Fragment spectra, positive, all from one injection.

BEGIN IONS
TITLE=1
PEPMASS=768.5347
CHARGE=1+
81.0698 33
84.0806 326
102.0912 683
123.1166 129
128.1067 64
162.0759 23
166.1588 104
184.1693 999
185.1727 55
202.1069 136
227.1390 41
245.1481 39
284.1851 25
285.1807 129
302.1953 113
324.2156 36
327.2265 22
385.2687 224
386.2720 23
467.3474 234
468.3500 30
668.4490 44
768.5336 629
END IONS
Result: Fragments with one fitting formula: 166.1588 C11H20N+, 128.1067 C7H14NO+, 123.1166 C9H15+, 102.0912 C5H12NO+, 84.0806 C5H10N+. Commonly read as 84.0806 (lysine or pipecolate immonium), though other structures fit. No confident formula. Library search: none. It comes off at 154 s.

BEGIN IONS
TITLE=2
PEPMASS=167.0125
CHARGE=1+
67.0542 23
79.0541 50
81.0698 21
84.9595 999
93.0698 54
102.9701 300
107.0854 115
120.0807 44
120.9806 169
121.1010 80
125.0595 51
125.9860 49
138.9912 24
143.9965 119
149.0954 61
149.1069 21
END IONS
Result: Likely inorganic or metal-containing ion. (p = 0.80). It comes off at 154 s.

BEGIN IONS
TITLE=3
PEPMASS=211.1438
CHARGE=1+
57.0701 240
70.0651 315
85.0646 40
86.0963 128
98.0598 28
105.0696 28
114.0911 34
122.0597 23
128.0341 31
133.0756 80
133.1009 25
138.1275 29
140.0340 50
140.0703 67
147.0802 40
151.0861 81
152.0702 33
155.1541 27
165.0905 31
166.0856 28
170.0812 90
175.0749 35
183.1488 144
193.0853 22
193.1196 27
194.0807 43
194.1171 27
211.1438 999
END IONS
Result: [M+H]+ of C11H18N2O2; a weak lead is Cyclo(proline-leucine), CC(C)CC1NC(=O)C2CCCN2C1=O or something close to it. (p = 0.63). It comes off at 155 s.
Peak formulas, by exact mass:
- 57.0701 C4H9+
- 70.0651 C4H8N+
- 85.0646 C5H9O+
- 86.0963 C5H12N+
- 98.0598 C5H8NO+
- 105.0696 C8H9+
- 114.0911 C6H12NO+
- 122.0597 C7H8NO+
- 133.0756 C8H9N2+
- 133.1009 C10H13+
- 138.1275 C9H16N+
- 140.0703 C7H10NO2+
- 147.0802 C10H11O+
- 151.0861 C8H11N2O+
- 152.0702 C8H10NO2+
- 155.1541 C9H19N2+
- 165.0905 C10H13O2+
- 166.0856 C9H12NO2+
- 183.1488 C10H19N2O+
- 194.1171 C11H16NO2+
- 211.1438 C11H19N2O2+ precursor
Structure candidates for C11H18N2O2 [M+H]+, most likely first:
- Cyclo(proline-leucine), CC(C)CC1NC(=O)C2CCCN2C1=O 0.63
- CC(C)CC1C(=O)NC2CCCN2C1=O 0.04
- other 0.33

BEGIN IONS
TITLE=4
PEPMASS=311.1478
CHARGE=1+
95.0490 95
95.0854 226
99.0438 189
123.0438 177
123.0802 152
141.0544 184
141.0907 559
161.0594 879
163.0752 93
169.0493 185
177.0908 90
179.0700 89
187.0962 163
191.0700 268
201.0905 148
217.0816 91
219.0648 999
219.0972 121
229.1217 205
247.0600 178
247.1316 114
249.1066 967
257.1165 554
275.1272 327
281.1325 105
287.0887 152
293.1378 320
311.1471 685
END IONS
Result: C16H23O6+; most likely C16H22O6 as [M+H]+. No structure assigned. (p = 0.92). It comes off at 157 s.
Peak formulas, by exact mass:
- 95.0490 C6H7O+
- 95.0854 C7H11+
- 99.0438 C5H7O2+
- 123.0438 C7H7O2+
- 123.0802 C8H11O+
- 141.0544 C7H9O3+
- 141.0907 C8H13O2+
- 161.0594 C10H9O2+
- 163.0752 C10H11O2+
- 169.0493 C8H9O4+
- 177.0908 C11H13O2+
- 179.0700 C10H11O3+
- 187.0962 C9H15O4+
- 191.0700 C11H11O3+
- 201.0905 C13H13O2+
- 229.1217 C15H17O2+
- 247.1316 C15H19O3+
- 257.1165 C16H17O3+
- 275.1272 C16H19O4+
- 293.1378 C16H21O5+
- 311.1471 C16H23O6+ precursor

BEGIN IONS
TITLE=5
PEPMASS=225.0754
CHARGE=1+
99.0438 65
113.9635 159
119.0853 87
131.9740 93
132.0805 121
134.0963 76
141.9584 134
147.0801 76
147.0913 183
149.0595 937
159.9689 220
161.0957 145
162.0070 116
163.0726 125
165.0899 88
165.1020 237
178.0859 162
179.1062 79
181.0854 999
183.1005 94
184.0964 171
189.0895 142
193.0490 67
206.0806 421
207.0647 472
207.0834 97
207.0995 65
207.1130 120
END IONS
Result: C11H13O5+; most likely C11H12O5 as [M+H]+. No structure assigned. It comes off at 157 s.

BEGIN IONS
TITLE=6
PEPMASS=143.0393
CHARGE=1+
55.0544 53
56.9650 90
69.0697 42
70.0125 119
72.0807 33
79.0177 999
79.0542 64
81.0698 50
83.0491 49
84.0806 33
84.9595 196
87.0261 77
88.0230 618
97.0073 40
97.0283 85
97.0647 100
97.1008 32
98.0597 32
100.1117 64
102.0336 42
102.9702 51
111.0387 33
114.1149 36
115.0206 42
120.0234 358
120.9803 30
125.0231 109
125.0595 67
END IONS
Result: Fragments with one fitting formula: 97.0647 C6H9O+, 79.0542 C6H7+. No confident formula. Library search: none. It comes off at 157 s.

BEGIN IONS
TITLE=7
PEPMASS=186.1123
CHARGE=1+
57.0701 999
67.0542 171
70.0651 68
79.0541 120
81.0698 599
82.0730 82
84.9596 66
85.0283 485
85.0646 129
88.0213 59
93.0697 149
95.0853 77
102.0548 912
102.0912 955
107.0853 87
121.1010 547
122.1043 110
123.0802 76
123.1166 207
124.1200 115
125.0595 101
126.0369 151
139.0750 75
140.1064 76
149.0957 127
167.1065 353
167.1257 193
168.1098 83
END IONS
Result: C9H16NO3+; most likely C9H15NO3 as [M+H]+. No structure assigned. (p = 0.82). It comes off at 158 s.
Peak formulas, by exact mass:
- 57.0701 C4H9+
- 67.0542 C5H7+
- 70.0651 C4H8N+
- 79.0541 C6H7+
- 81.0698 C6H9+
- 85.0283 C4H5O2+
- 85.0646 C5H9O+
- 93.0697 C7H9+
- 95.0853 C7H11+
- 102.0548 C4H8NO2+
- 102.0912 C5H12NO+
- 107.0853 C8H11+
- 123.0802 C8H11O+
- 125.0595 C7H9O2+
- 139.0750 C8H11O2+
- 140.1064 C8H14NO+
Structure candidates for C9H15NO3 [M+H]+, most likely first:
- CC(=O)CC(=O)NC(=O)CC(C)C (in silico) 0.07
- 2-methyl-N-(3-oxobutanoyl)butanamide, CCC(C)C(=O)NC(=O)CC(C)=O 0.06
- N-(3-oxobutanoyl)pentanamide, CCCCC(=O)NC(=O)CC(C)=O 0.04
- other 0.83

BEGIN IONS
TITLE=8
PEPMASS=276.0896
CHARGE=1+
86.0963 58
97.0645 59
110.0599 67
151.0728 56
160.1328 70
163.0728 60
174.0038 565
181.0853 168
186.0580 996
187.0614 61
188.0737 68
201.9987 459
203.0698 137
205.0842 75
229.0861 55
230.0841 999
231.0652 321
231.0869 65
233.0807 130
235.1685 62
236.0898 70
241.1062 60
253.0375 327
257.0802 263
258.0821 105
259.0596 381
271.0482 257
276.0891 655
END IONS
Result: Reads as calcium adduct ion (CaC13H18NO3+). (p = 0.56). It comes off at 159 s.

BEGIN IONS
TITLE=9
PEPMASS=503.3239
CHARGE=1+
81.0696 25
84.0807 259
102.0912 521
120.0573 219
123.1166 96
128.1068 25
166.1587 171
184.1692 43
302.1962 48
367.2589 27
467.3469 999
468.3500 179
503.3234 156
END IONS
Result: Neutral losses: HCl to 467.3469. Fragments with one fitting formula: 166.1587 C11H20N+, 123.1166 C9H15+, 102.0912 C5H12NO+, 84.0807 C5H10N+. Commonly read as 84.0807 (lysine or pipecolate immonium), though other structures fit. No confident formula. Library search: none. It comes off at 160 s.

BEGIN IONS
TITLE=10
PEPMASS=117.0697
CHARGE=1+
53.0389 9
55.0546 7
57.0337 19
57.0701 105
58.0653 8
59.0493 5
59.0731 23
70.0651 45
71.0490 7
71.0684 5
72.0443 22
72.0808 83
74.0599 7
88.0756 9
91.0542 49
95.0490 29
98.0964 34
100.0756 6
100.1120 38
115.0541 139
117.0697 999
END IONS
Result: Fragments with one fitting formula: 115.0541 C9H7+, 91.0542 C7H7+, 55.0546 C4H7+, 53.0389 C4H5+. Commonly read as 91.0542 (benzyl or tropylium), though other structures fit. No confident formula. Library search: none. It comes off at 160 s.

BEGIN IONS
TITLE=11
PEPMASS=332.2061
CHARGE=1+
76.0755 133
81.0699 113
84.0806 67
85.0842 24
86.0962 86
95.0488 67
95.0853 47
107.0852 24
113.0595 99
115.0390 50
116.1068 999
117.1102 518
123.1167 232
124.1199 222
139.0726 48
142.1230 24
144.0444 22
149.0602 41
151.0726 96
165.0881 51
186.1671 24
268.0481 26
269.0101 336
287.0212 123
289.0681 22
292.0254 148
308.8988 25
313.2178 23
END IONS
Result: Ion formula probably C16H30NO6+. Another ion of the same compound would help confirm this. (p = 0.74). It comes off at 161 s.
Peak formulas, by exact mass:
- 81.0699 C6H9+
- 95.0488 C6H7O+
- 95.0853 C7H11+
- 113.0595 C6H9O2+
- 115.0390 C5H7O3+
- 123.1167 C9H15+
- 149.0602 C9H9O2+

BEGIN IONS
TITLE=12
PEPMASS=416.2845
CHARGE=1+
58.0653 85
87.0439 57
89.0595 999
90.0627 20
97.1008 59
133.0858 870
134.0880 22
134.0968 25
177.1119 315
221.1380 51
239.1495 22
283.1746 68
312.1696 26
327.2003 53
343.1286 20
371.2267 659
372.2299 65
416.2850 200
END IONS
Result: C18H42NO9+; most likely C18H38O9 as [M+NH4]+. No structure assigned. Likely class: Organooxygen compounds. (p = 0.84). It comes off at 161 s.
Peak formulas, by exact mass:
- 87.0439 C4H7O2+
- 89.0595 C4H9O2+
- 97.1008 C7H13+
- 133.0858 C6H13O3+
- 177.1119 C8H17O4+
- 221.1380 C10H21O5+
- 283.1746 C12H27O7+
- 327.2003 C14H31O8+
- 371.2267 C16H35O9+
- 416.2850 C18H42NO9+ precursor
Structure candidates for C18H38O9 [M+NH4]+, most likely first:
- 3,6,9,12,15,18,21,24-octaoxahexacosan-1-ol, CCOCCOCCOCCOCCOCCOCCOCCOCCO 0.41
- other 0.59

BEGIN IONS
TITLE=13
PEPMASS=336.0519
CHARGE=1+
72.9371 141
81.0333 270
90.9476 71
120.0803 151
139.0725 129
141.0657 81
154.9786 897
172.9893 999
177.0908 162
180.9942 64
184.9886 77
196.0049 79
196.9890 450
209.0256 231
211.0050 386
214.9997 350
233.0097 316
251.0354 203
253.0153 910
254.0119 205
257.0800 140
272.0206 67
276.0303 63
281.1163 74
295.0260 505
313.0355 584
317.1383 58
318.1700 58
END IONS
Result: Fragments with one fitting formula: 120.0803 C8H10N+, 81.0333 C5H5O+. Commonly read as 120.0803 (phenylalanine immonium), though other structures fit. No confident formula. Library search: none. It comes off at 162 s.

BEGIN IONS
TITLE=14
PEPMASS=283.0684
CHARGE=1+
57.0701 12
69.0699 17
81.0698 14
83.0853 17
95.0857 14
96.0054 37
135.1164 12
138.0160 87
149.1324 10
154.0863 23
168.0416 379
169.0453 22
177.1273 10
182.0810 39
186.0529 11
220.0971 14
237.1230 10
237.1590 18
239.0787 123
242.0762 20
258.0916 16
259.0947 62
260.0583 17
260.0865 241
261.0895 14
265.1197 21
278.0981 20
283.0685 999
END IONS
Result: Ion formula probably C13H12N2NaO4+. (p = 0.56). It comes off at 163 s.
Peak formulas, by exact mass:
- 69.0699 C5H9+
- 96.0054 C2H3NNaO2+
- 138.0160 C4H5NNaO3+
- 168.0416 C9H7NNaO+
- 239.0787 C12H12N2NaO2+
- 283.0685 C13H12N2NaO4+ precursor

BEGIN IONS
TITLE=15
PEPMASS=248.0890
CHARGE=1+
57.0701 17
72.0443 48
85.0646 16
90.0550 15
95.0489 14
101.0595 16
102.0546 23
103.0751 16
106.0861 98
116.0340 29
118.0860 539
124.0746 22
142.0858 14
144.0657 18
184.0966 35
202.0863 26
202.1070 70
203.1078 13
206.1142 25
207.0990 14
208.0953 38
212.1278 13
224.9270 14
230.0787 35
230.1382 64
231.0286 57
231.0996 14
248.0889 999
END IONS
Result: C11H15NNaO4+; most likely C11H15NO4 as [M+Na]+. No structure assigned. This scan alone may not settle the call. (p = 0.89). It comes off at 164 s.
Peak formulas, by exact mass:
- 72.0443 C3H6NO+
- 102.0546 C4H8NO2+
- 106.0861 C4H12NO2+
- 116.0340 C4H6NO3+
- 118.0860 C5H12NO2+
- 124.0746 C7H10NO+
- 184.0966 C9H14NO3+
- 230.0787 C11H13NNaO3+
- 248.0889 C11H15NNaO4+ precursor

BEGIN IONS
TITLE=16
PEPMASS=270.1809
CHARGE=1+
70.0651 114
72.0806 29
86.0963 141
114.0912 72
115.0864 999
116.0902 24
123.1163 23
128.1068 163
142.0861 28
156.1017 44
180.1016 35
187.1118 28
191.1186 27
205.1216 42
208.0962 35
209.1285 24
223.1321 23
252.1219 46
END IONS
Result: C13H24N3O3+; most likely C13H23N3O3 as [M+H]+. No structure assigned. Likely class: Carboxylic acids and derivatives. (p = 0.75). It comes off at 164 s.
Peak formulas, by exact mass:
- 70.0651 C4H8N+
- 86.0963 C5H12N+
- 114.0912 C6H12NO+
- 115.0864 C5H11N2O+
- 128.1068 C7H14NO+
- 156.1017 C8H14NO2+

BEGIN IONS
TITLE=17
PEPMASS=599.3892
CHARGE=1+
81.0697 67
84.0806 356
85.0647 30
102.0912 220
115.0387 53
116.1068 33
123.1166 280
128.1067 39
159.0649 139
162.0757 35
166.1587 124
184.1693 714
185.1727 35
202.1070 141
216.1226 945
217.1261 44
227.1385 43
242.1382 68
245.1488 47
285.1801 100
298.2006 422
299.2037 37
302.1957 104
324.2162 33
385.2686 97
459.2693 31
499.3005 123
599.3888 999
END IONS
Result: Ion formula probably C31H55N2O9+. (p = 0.67). It comes off at 168 s.
Peak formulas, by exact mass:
- 81.0697 C6H9+
- 84.0806 C5H10N+
- 102.0912 C5H12NO+
- 115.0387 C5H7O3+
- 123.1166 C9H15+
- 128.1067 C7H14NO+
- 159.0649 C7H11O4+
- 166.1587 C11H20N+
- 184.1693 C11H22NO+
- 202.1070 C9H16NO4+
- 216.1226 C10H18NO4+
- 227.1385 C11H19N2O3+
- 242.1382 C12H20NO4+
- 245.1488 C11H21N2O4+
- 285.1801 C14H25N2O4+
- 298.2006 C16H28NO4+
- 302.1957 C15H28NO5+
- 385.2686 C20H37N2O5+
- 499.3005 C25H43N2O8+
- 599.3888 C31H55N2O9+ precursor

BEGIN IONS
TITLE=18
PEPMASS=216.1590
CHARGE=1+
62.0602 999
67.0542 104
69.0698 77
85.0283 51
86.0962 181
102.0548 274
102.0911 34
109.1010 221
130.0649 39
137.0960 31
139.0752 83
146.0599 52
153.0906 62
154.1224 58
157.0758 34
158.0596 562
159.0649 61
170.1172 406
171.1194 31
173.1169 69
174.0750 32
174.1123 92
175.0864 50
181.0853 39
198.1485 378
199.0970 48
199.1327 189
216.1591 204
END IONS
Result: Composition C11H22NO3+; not identified further. This scan alone may not settle the call. (p = 0.95). It comes off at 169 s.
Peak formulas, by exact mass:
- 62.0602 C2H8NO+
- 67.0542 C5H7+
- 69.0698 C5H9+
- 85.0283 C4H5O2+
- 86.0962 C5H12N+
- 102.0548 C4H8NO2+
- 109.1010 C8H13+
- 139.0752 C8H11O2+
- 153.0906 C9H13O2+
- 154.1224 C9H16NO+
- 170.1172 C9H16NO2+
- 173.1169 C9H17O3+
- 174.1123 C8H16NO3+
- 198.1485 C11H20NO2+
- 199.1327 C11H19O3+
- 216.1591 C11H22NO3+ precursor

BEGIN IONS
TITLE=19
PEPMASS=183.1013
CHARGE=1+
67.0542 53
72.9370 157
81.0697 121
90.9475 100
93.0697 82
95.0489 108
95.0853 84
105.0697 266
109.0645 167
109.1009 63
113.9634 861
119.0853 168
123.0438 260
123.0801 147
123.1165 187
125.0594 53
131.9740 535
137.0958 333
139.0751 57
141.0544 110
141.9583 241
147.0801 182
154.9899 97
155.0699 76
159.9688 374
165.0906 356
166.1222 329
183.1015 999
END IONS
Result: C10H15O3+; most likely C10H14O3 as [M+H]+. No structure assigned. It comes off at 170 s.

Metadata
Species: Alternaria
Instrument: Q Exactive
Sample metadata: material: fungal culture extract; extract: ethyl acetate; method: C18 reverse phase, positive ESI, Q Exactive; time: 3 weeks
Project: Chemical and Genetic Fungal Diversity
Tags: LCMS, ALTERNARIA
Accession: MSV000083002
